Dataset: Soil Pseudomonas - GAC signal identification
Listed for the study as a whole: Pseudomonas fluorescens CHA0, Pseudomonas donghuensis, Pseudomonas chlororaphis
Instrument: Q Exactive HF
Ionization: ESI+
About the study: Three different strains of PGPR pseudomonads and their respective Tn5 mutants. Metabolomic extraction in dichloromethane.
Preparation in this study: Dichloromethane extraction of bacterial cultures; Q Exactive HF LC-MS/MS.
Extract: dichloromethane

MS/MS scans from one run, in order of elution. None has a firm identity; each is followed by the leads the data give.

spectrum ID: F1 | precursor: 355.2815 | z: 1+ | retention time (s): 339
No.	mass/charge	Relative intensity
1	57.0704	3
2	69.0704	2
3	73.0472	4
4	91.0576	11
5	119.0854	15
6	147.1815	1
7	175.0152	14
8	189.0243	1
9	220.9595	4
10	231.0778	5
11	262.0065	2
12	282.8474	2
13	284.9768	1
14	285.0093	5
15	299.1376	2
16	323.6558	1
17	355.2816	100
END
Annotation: Reads as siloxane background ion. This scan alone may not settle the call. Confidence 0.93.

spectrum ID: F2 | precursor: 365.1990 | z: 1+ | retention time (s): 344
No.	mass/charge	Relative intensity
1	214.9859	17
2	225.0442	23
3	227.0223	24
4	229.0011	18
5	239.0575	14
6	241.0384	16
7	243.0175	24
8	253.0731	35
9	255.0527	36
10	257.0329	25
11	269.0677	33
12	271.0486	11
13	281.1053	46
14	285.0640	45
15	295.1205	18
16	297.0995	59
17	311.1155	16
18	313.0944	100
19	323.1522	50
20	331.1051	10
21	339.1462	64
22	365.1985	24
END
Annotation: Probably not a sample metabolite as such: iron adduct ion, FeC16H37O5+. Confidence 0.78.

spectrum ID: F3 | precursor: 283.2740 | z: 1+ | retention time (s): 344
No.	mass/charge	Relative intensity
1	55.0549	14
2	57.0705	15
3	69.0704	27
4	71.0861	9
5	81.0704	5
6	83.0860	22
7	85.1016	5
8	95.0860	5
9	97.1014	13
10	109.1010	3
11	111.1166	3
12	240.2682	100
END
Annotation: Likely formula C17H34N2O ([M+H]+, ion C17H35N2O+). Confidence 0.81.
Peak assignments: m/z 240.2682 C16H34N+; m/z 97.1014 C7H13+; m/z 95.0860 C7H11+; m/z 85.1016 C6H13+; m/z 83.0860 C6H11+; m/z 81.0704 C6H9+; m/z 71.0861 C5H11+; m/z 69.0704 C5H9+; m/z 57.0705 C4H9+; m/z 55.0549 C4H7+
Possible structures for C17H34N2O [M+H]+ (probability): [(Z)-hexadec-7-enyl]urea, CCCCCCCCC=CCCCCCCNC(N)=O (0.44); not listed (0.56)

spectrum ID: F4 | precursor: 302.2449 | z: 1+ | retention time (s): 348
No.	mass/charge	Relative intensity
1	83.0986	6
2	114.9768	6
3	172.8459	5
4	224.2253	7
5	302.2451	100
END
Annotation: The ion is C18H33NNaO+. This ion alone may not settle the call.

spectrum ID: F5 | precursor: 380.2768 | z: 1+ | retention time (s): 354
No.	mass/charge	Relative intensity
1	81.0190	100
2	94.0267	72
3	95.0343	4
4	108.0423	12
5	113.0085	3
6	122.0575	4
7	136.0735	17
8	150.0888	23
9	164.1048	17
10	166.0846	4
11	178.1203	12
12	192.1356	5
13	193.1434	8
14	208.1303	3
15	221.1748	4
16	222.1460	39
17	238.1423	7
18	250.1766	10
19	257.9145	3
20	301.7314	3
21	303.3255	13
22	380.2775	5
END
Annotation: Best ion formula, uncertain: C20H39NNaO4+. This ion alone may not settle the call. Confidence 0.52.
Peak assignments: m/z 380.2775 C20H39NNaO4+ (precursor); m/z 238.1423 C11H21NNaO3+; m/z 222.1460 C11H21NNaO2+; m/z 193.1434 C9H21O4+; m/z 192.1356 C10H19NNaO+; m/z 178.1203 C9H17NNaO+; m/z 166.0846 C7H13NNaO2+; m/z 164.1048 C8H15NNaO+; m/z 150.0888 C7H13NNaO+; m/z 136.0735 C6H11NNaO+; m/z 108.0423 C4H7NNaO+; m/z 95.0343 C2H7O4+; m/z 94.0267 C3H5NNaO+; m/z 81.0190 CH5O4+

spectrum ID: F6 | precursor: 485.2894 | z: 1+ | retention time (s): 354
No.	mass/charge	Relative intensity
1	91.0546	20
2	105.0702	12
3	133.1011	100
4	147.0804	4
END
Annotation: Likely CCCc1ccc(C2OC(C(O)CO)C3OC(c4ccc(CCC)cc4)OC(CCC)C3O2)cc1 (C29H40O6, [M+H]+). Class: Benzene and substituted derivatives. Confidence 0.87.
Peak assignments: m/z 133.1011 C10H13+; m/z 105.0702 C8H9+; m/z 91.0546 C7H7+ benzyl/tropylium
Possible structures for C29H40O6 [M+H]+ (probability): CCCc1ccc(C2OC(C(O)CO)C3OC(c4ccc(CCC)cc4)OC(CCC)C3O2)cc1 (0.87); not listed (0.13)

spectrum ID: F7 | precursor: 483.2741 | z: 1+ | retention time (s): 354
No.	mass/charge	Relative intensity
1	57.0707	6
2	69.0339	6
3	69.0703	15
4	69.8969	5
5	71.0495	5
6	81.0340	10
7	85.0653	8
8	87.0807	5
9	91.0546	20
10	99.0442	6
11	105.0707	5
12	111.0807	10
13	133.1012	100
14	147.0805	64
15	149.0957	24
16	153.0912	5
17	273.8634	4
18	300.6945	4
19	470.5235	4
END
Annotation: Likely formula C29H38O6 ([M+H]+, ion C29H39O6+). Confidence 0.88.
Peak assignments: m/z 153.0912 C9H13O2+; m/z 149.0957 C10H13O+; m/z 147.0805 C10H11O+; m/z 133.1012 C10H13+; m/z 111.0807 C7H11O+; m/z 105.0707 C8H9+; m/z 99.0442 C5H7O2+; m/z 91.0546 C7H7+; m/z 87.0807 C5H11O+; m/z 85.0653 C5H9O+; m/z 81.0340 C5H5O+; m/z 71.0495 C4H7O+; m/z 69.0703 C5H9+; m/z 69.0339 C4H5O+; m/z 57.0707 C4H9+
Possible structures for C29H38O6 [M+H]+ (probability): C=CCC1OC(c2ccc(CCC)cc2)OC2C(C(O)CO)OC(c3ccc(CCC)cc3)OC12 (0.45); not listed (0.55)

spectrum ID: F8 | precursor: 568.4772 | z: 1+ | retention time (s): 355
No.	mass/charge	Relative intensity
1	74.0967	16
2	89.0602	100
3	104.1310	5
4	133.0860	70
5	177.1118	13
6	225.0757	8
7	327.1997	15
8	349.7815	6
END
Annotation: Likely formula C30H62O8 ([M+NH4]+, ion C30H66NO8+). Confidence 0.86.
Possible structures for C30H62O8 [M+NH4]+ (probability): CCCCCCCCCCCCCCCCOCCOCCOCCOCCOCCOCCOCCO (0.43); CCCCCCCCC(CCCCCC)COCCOCCOCCOCCOCCOCCOCCO (0.04); not listed (0.53)

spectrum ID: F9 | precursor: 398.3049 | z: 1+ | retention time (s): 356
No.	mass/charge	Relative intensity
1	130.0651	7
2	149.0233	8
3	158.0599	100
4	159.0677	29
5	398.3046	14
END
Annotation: Best ion formula, uncertain: C26H40NO2+. Confidence 0.60.
Peak assignments: m/z 398.3046 C26H40NO2+ (precursor); m/z 159.0677 C10H9NO+•; m/z 158.0599 C10H8NO+; m/z 130.0651 C9H8N+
Possible structures for C26H39NO2 [M+H]+ (probability): CCCCCCCCCCCCCCCC(=O)OCc1ccc2cccnc2c1 (in silico) (0.05); quinolin-4-ylmethyl hexadecanoate, CCCCCCCCCCCCCCCC(=O)OCc1ccnc2ccccc12 (0.05); not listed (0.90)

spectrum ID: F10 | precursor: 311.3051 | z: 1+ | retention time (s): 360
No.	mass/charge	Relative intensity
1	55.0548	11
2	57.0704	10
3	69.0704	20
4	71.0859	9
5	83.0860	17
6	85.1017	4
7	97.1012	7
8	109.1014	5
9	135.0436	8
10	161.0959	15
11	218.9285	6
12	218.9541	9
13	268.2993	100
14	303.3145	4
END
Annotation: Likely formula C19H38N2O ([M+H]+, ion C19H39N2O+). Confidence 0.86.
Peak assignments: m/z 268.2993 C18H38N+; m/z 109.1014 C8H13+; m/z 97.1012 C7H13+; m/z 85.1017 C6H13+; m/z 83.0860 C6H11+; m/z 71.0859 C5H11+; m/z 69.0704 C5H9+; m/z 57.0704 C4H9+; m/z 55.0548 C4H7+
Possible structures for C19H38N2O [M+H]+ (probability): [(Z)-octadec-9-enyl]urea, CCCCCCCCC=CCCCCCCCCNC(N)=O (0.52); not listed (0.48)

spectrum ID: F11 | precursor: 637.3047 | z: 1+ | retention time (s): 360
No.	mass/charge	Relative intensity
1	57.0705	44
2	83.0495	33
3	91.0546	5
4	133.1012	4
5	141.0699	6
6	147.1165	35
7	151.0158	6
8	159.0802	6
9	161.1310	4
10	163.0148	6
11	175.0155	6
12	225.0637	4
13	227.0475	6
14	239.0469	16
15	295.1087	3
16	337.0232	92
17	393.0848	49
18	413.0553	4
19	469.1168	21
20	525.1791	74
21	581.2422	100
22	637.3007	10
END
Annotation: Tentatively CC(C)(C)c1ccc(OP2(=O)OCC3(CO2)COP(=O)(Oc2ccc(C(C)(C)C)cc2C(C)(C)C)OC3)c(C(C)(C)C)c1 (C33H50O8P2, [M+H]+). Class: Organic phosphoric acids and derivatives. Confidence 0.65.
Peak assignments: m/z 637.3007 C33H51O8P2+ (precursor); m/z 581.2422 C29H43O8P2+; m/z 469.1168 C21H27O8P2+; m/z 337.0232 C11H15O8P2+; m/z 239.0469 C11H12O4P+; m/z 227.0475 C10H12O4P+; m/z 175.0155 C6H8O4P+; m/z 163.0148 C5H8O4P+; m/z 159.0802 C11H11O+; m/z 151.0158 C4H8O4P+; m/z 147.1165 C11H15+; m/z 141.0699 C11H9+; m/z 133.1012 C10H13+; m/z 91.0546 C7H7+; m/z 83.0495 C5H7O+; m/z 57.0705 C4H9+
Possible structures for C33H50O8P2 [M+H]+ (probability): CC(C)(C)c1ccc(OP2(=O)OCC3(CO2)COP(=O)(Oc2ccc(C(C)(C)C)cc2C(C)(C)C)OC3)c(C(C)(C)C)c1 (0.65); not listed (0.35)

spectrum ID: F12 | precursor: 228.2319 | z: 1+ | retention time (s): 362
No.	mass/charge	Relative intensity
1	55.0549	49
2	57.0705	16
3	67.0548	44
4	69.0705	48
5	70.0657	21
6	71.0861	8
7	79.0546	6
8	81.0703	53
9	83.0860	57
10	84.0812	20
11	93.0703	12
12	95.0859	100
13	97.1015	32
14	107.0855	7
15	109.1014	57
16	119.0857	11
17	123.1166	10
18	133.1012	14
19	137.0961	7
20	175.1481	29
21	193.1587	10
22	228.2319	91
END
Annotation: Likely formula C14H29NO ([M+H]+, ion C14H30NO+). Confidence 0.81.
Peak assignments: m/z 228.2319 C14H30NO+ (precursor); m/z 123.1166 C9H15+; m/z 109.1014 C8H13+; m/z 107.0855 C8H11+; m/z 97.1015 C7H13+; m/z 95.0859 C7H11+; m/z 93.0703 C7H9+; m/z 84.0812 C5H10N+; m/z 83.0860 C6H11+; m/z 81.0703 C6H9+; m/z 79.0546 C6H7+; m/z 71.0861 C5H11+; m/z 70.0657 C4H8N+; m/z 69.0705 C5H9+; m/z 67.0548 C5H7+; m/z 57.0705 C4H9+; m/z 55.0549 C4H7+

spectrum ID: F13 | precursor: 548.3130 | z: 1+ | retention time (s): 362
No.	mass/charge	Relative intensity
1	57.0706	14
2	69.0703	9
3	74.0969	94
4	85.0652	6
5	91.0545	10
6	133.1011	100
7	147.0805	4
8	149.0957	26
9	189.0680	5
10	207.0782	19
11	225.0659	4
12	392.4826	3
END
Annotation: Low-mass fragments fit 133.1011 C10H13+, 91.0545 C7H7+, 85.0652 C5H9O+, 74.0969 C4H12N+, 69.0703 C5H9+.

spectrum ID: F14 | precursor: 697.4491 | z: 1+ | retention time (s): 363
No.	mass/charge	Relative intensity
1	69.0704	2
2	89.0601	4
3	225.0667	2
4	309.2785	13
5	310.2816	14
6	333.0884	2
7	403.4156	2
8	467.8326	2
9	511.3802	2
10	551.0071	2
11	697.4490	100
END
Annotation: Low-mass fragments fit 89.0601 C4H9O2+, 69.0704 C5H9+. Commonly read as 89.0601 (polyethylene glycol unit), though other structures fit.

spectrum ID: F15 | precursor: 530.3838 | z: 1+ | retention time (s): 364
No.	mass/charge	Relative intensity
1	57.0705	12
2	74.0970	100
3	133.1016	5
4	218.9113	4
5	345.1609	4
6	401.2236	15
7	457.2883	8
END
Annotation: Best ion formula, uncertain: C32H52NO5+. This scan alone may not settle the call. Confidence 0.86.
Peak assignments: m/z 133.1016 C10H13+; m/z 74.0970 C4H12N+; m/z 57.0705 C4H9+

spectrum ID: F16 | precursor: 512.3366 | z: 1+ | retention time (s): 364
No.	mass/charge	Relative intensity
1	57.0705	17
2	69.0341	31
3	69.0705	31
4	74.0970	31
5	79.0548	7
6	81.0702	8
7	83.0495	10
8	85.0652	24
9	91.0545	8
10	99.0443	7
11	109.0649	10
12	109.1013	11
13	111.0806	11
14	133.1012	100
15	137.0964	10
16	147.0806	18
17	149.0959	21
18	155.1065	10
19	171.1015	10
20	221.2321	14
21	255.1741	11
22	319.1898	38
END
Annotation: Likely formula C31H45NO5 ([M+H]+, ion C31H46NO5+). Confidence 0.72.
Peak assignments: m/z 319.1898 C19H27O4+; m/z 255.1741 C18H23O+; m/z 171.1015 C9H15O3+; m/z 155.1065 C9H15O2+; m/z 149.0959 C10H13O+; m/z 147.0806 C10H11O+; m/z 137.0964 C9H13O+; m/z 133.1012 C10H13+; m/z 111.0806 C7H11O+; m/z 109.1013 C8H13+; m/z 109.0649 C7H9O+; m/z 99.0443 C5H7O2+; m/z 91.0545 C7H7+; m/z 85.0652 C5H9O+; m/z 83.0495 C5H7O+; m/z 81.0702 C6H9+; m/z 79.0548 C6H7+; m/z 74.0970 C4H12N+; m/z 69.0705 C5H9+; m/z 69.0341 C4H5O+; m/z 57.0705 C4H9+

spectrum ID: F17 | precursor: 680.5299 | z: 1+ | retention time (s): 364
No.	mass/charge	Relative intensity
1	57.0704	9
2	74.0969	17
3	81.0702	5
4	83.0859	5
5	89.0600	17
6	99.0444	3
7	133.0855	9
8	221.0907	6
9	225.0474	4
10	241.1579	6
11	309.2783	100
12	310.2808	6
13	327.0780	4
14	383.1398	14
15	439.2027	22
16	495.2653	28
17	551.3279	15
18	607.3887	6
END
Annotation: Low-mass fragments fit 89.0600 C4H9O2+, 83.0859 C6H11+, 81.0702 C6H9+, 74.0969 C4H12N+, 57.0704 C4H9+. Commonly read as 89.0600 (polyethylene glycol unit), though other structures fit.

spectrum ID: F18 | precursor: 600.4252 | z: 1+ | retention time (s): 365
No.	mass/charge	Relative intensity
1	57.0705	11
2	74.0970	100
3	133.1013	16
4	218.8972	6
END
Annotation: Formula candidates: C36H58NO6+, score 0.78. Assuming C36H58NO6+: peaks explained: 133.1013 C10H13+, 57.0705 C4H9+.

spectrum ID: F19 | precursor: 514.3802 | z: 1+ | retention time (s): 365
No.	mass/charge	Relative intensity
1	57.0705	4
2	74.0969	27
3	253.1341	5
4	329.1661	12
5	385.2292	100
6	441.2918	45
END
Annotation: Formula candidates: C32H53NO2P+, score 0.22. Low-mass fragments fit 74.0969 C4H12N+.

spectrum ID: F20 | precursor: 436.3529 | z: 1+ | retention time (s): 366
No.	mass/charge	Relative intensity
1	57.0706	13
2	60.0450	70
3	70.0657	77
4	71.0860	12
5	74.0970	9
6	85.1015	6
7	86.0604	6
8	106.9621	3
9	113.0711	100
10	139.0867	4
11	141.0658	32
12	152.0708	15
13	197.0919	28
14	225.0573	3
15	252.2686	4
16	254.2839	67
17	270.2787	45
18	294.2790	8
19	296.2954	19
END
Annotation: Low-mass fragments fit 152.0708 C8H10NO2+, 141.0658 C6H9N2O2+, 113.0711 C5H9N2O+, 86.0604 C4H8NO+, 85.1015 C6H13+, 71.0860 C5H11+, 70.0657 C4H8N+. Commonly read as 70.0657 (proline immonium), though other structures fit.

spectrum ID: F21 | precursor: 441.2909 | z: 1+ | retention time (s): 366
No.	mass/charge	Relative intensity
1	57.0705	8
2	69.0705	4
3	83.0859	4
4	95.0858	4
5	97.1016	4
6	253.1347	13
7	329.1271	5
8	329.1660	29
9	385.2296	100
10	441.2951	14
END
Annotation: Formula candidates: C28H42O2P+, score 0.11. Neutral losses: C4H8 to 385.2296.

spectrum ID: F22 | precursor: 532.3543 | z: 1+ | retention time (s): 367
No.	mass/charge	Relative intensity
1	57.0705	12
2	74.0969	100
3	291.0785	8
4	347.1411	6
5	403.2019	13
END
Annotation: Best ion formula, uncertain: C31H51NO4P+. This ion alone may not settle the call. Confidence 0.68.
Peak assignments: m/z 347.1411 C19H24O4P+; m/z 291.0785 C15H16O4P+; m/z 57.0705 C4H9+
